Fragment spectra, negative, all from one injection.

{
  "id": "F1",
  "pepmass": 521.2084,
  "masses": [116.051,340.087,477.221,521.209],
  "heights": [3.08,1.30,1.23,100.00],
  "ann": ["C8H6N-","C21H12N2O3-•","","C32H29N2O5- (precursor)"]
}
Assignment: Likely formula C32H30N2O5 ([M-H]-, ion C32H29N2O5-). This scan alone may not settle the call. (p = 0.91).

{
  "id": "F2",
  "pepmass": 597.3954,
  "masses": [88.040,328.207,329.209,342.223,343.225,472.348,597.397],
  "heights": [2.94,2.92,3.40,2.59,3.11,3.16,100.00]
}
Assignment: Ion formula probably C29H59NO9P-. What was isolated is the M+1 isotope of that ion. (p = 0.77).

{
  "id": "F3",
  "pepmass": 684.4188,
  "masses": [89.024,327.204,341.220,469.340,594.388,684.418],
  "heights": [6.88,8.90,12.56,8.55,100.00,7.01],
  "ann": ["C3H5O3-","","C16H29N4O4-","","C30H52N5O7- (C3H6O3 lost)","C33H58N5O10- (precursor)"]
}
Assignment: Ion formula probably C33H58N5O10-. (p = 0.66).

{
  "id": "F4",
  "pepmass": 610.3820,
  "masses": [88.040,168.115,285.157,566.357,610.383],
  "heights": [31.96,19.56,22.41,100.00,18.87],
  "ann": ["C3H6NO2-","C8H14N3O-","C12H21N4O4-","C28H48N5O7- (C2H4O lost)","C30H52N5O8- (precursor)"]
}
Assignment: Ion formula probably C30H52N5O8-. (p = 0.88).

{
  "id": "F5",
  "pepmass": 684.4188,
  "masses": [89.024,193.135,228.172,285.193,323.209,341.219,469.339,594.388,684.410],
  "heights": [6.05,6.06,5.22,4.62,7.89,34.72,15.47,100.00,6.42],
  "ann": ["C3H5O3-","C11H17N2O-","C11H22N3O2-","C13H25N4O3-","C16H27N4O3-","","","C30H52N5O7- (C3H6O3 lost)",""]
}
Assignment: Ion formula probably C33H58N5O10-. (p = 0.66).

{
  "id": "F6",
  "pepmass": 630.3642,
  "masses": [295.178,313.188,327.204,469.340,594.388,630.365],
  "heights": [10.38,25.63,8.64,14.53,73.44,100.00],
  "ann": ["C14H23N4O3-","C14H25N4O4-","C15H27N4O4-","C24H45N4O5-","C30H52N5O7- (HCl lost)","C30H53ClN5O7- (precursor)"]
}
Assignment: Ion formula probably C30H53ClN5O7-. (p = 0.78).
Chance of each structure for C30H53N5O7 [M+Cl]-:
  CCCCCCCC1OC(=O)C(CC(C)C)NC(=O)C(C(C)C)NC(=O)C(C)NC(=O)C(C)NC(=O)CNC(=O)C1C: 0.05
  emericellamide D, CCCCCCC(C)C1CC(=O)NCC(=O)NC(C(C)C)C(=O)NC(CC(C)C)C(=O)NC(C)C(=O)NC(C)C(=O)O1: 0.04
  CCCCCCCCCC1OC(=O)C(C)NC(=O)C(C)NC(=O)C(CC(C)C)NC(=O)C(C(C)C)NC(=O)CNC1=O (in silico): 0.03
  other: 0.88

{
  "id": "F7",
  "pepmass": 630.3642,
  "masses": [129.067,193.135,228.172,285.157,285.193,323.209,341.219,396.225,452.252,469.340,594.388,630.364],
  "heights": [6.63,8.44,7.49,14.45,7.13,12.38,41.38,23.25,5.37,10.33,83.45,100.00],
  "ann": ["C5H9N2O2-","C11H17N2O-","C11H22N3O2-","C12H21N4O4-","C13H25N4O3-","C16H27N4O3-","C16H29N4O4-","C18H30N5O5-","C21H34N5O6-","","C30H52N5O7- (HCl lost)","C30H53ClN5O7- (precursor)"]
}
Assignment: Likely formula C30H53N5O7 ([M+Cl]-, ion C30H53ClN5O7-). (p = 0.71).
Chance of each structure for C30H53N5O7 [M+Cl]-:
  emericellamide C, CCCCCCCC1OC(=O)C(C)NC(=O)C(C)NC(=O)C(CC(C)C)NC(=O)C(C(C)C)NC(=O)CNC(=O)C1C: 0.09
  emericellamide D, CCCCCCC(C)C1CC(=O)NCC(=O)NC(C(C)C)C(=O)NC(CC(C)C)C(=O)NC(C)C(=O)NC(C)C(=O)O1: 0.04
  CCCCCCCC1OC(=O)C(CC(C)C)NC(=O)C(C(C)C)NC(=O)C(C)NC(=O)C(C)NC(=O)CNC(=O)C1C: 0.04
  other: 0.83

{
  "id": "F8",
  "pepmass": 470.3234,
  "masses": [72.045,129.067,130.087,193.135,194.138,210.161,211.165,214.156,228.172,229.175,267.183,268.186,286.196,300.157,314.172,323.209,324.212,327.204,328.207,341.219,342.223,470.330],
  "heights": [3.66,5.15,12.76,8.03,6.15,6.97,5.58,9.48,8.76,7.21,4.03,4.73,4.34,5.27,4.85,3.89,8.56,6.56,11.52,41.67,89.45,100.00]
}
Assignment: Small ions: 130.087 C6H12NO2-, 129.067 C5H9N2O2-.
